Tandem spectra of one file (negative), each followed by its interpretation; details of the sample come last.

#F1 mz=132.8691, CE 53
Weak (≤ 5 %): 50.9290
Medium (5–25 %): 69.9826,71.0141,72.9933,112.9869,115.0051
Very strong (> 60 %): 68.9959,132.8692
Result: Formula: undetermined. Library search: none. The spectrum may be mixed. RT = 1923 s

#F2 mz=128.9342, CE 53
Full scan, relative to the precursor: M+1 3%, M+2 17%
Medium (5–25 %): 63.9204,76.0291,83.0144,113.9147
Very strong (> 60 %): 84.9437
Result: Reads as inorganic or metal-containing ion. RT = 1874 s

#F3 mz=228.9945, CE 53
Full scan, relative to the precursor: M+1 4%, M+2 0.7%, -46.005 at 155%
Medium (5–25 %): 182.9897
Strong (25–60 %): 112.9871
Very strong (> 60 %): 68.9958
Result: Ion formula probably C4H3F6O4-. RT = 1890 s.
Assigned peaks: 68.9958 CF3- loss of C3H3F3O4; 182.9897 C3HF6O2- loss of CH2O2

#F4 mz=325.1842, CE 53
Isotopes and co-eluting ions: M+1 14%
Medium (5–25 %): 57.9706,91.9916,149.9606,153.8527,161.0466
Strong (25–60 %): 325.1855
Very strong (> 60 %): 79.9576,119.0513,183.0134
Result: Ion formula C18H29O3S-; adduct and structure open. This scan alone may not settle the call. RT = 1888 s

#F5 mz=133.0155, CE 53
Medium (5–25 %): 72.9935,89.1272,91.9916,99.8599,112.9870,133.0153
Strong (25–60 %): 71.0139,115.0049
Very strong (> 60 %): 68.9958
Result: Ion formula probably C5HN4O-. This scan alone may not settle the call. The spectrum may be mixed. RT = 1874 s

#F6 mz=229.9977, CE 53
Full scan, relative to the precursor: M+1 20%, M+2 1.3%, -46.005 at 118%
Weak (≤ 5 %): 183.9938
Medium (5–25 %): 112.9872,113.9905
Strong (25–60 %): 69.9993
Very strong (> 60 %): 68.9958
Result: Ion formula probably C4H3F6O4-. The selected precursor is its M+1 isotope peak. RT = 1916 s

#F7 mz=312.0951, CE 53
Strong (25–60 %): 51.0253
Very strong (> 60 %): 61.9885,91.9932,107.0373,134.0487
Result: Ion formula probably C11H14N5O6-. RT = 1888 s.
Assigned peaks: 107.0373 C4H3N4-; 134.0487 C7H6N2O-•

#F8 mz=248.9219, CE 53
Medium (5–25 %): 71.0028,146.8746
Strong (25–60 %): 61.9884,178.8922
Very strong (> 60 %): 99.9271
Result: Reads as inorganic or metal-containing ion. RT = 1891 s

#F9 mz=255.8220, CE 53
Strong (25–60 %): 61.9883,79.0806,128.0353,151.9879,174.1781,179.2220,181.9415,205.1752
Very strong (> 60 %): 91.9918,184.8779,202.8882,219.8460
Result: Reads as inorganic or metal-containing ion. This scan alone may not settle the call. RT = 1907 s

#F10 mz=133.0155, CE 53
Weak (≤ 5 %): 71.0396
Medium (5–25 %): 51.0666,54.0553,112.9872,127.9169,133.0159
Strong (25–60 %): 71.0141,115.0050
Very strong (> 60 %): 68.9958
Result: Ion formula probably C5HN4O-. This scan alone may not settle the call. Some main peaks are unassigned, so the spectrum may be mixed. The spectrum may be mixed. RT = 1897 s

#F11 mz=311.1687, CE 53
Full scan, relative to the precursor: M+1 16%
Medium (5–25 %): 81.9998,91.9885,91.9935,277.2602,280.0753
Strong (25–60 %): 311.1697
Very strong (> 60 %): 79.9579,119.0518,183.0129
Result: Likely C11-LAS, CCCCCCC(CCCC)c1ccc(S(=O)(=O)O)cc1 or a close isomer (C17H28O3S, [M-H]-). RT = 1897 s.
Assigned peaks: 183.0129 C8H7O3S- loss of C9H20; 311.1697 precursor
Candidates for C17H28O3S [M-H]-, with the chance of each: 4-undecan-3-ylbenzenesulfonic acid, CCCCCCCCC(CC)c1ccc(S(=O)(=O)O)cc1: 10%; C11-LAS, CCCCCCC(CCCC)c1ccc(S(=O)(=O)O)cc1: 7%; 4-undecan-6-ylbenzenesulfonic acid, CCCCCC(CCCCC)c1ccc(S(=O)(=O)O)cc1: 5%; 4-undecan-2-ylbenzenesulfonic acid, CCCCCCCCCC(C)c1ccc(S(=O)(=O)O)cc1: 4%; other: 74%

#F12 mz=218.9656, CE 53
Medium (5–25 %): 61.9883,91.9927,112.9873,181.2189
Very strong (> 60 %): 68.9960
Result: Ion formula probably C3H2ClF6O2-. This scan alone may not settle the call. RT = 1881 s.
Assigned peaks: 68.9960 CF3- loss of C2H2ClF3O2

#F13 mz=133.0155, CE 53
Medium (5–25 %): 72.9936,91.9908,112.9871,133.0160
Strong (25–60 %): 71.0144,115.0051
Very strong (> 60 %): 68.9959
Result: Ion formula probably C5HN4O-. This scan alone may not settle the call. Some main peaks are unassigned, so the spectrum may be mixed. The spectrum may be mixed. RT = 1923 s

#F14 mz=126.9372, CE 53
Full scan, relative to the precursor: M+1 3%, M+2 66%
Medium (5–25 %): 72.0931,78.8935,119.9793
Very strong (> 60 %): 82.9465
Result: Reads as inorganic or metal-containing ion. RT = 1916 s

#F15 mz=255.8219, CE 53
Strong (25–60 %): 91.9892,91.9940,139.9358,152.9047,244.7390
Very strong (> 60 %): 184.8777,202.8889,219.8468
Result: Reads as inorganic or metal-containing ion. RT = 1881 s

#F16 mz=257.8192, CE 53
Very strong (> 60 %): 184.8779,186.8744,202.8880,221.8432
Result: Reads as inorganic or metal-containing ion. RT = 1913 s

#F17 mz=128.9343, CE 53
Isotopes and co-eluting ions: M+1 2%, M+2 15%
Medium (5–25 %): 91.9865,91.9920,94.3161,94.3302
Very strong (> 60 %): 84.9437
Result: Reads as inorganic or metal-containing ion. This scan alone may not settle the call. RT = 1900 s

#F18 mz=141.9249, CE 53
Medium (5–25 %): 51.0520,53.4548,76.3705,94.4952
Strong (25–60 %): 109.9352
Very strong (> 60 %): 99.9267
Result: Reads as inorganic or metal-containing ion. This scan alone may not settle the call. RT = 1917 s

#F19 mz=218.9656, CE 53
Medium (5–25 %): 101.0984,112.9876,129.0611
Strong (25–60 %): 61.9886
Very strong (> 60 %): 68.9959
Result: Ion formula probably C3H2ClF6O2-. This scan alone may not settle the call. RT = 1907 s.
Assigned peaks: 68.9959 CF3- loss of C2H2ClF3O2

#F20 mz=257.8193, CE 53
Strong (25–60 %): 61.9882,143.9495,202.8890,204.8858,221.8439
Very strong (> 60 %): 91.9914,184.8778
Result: Reads as inorganic or metal-containing ion. RT = 1888 s

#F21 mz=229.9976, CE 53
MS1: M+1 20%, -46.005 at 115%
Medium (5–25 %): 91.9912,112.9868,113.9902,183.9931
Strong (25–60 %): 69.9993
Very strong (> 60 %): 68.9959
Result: Ion formula C4H3F6O4-; adduct and structure open. The selected precursor is its M+1 isotope peak. RT = 1894 s

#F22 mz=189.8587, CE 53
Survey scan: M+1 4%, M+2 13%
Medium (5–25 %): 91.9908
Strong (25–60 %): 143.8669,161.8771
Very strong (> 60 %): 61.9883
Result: Reads as inorganic or metal-containing ion. This scan alone may not settle the call. RT = 1875 s

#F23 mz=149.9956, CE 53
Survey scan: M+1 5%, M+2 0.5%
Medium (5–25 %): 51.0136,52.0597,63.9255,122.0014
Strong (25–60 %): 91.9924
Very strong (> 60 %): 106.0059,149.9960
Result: Precursor loses CO to 122.0014, CO2 to 106.0059. Formula: undetermined. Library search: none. RT = 1890 s

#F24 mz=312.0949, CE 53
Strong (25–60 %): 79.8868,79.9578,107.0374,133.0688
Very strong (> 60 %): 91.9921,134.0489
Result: Ion formula probably C11H14N5O6-. This scan alone may not settle the call. Some main peaks are unassigned, so the spectrum may be mixed. RT = 1914 s

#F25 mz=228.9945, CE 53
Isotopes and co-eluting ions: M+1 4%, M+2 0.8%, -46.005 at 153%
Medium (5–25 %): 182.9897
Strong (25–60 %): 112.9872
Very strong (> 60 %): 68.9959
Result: Ion formula probably C4H3F6O4-. RT = 1913 s.
Assigned peaks: 68.9959 CF3- loss of C3H3F3O4; 182.9897 C3HF6O2- loss of CH2O2

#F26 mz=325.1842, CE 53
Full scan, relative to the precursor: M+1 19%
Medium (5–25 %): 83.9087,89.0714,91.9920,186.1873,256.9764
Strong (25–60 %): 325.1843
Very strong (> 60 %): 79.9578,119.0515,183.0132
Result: Ion formula probably C18H29O3S-. This scan alone may not settle the call. RT = 1917 s

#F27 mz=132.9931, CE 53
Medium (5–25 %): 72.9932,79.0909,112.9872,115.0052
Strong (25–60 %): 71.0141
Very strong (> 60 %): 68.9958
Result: Small ions: 71.0141 C3H3O2-. Formula: undetermined. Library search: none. The spectrum may be mixed. RT = 1903 s

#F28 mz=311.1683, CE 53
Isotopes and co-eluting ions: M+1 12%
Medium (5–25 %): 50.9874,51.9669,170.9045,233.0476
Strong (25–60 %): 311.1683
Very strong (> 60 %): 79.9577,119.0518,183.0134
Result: Likely formula C17H28O3S ([M-H]-, ion C17H27O3S-). RT = 1871 s

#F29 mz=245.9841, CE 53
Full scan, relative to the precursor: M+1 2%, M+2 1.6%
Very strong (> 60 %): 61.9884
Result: Tentative formulas, best first: C4H9NO7PS-, score 0.14. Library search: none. RT = 1890 s

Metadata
Organism or sample type: Mus musculus
Acquired on: Thermo Q Exactive Orbitrap
This injection: time: 4 h after injection; treatment: vehicle (saline); material: duodenum intestinal content; sample source: Intestinal content; treatment group: Vehicle; chromatography: HILIC; Merck SeQuant ZIC-HILIC (150 x 2.1 mm, 5 µm)
Title: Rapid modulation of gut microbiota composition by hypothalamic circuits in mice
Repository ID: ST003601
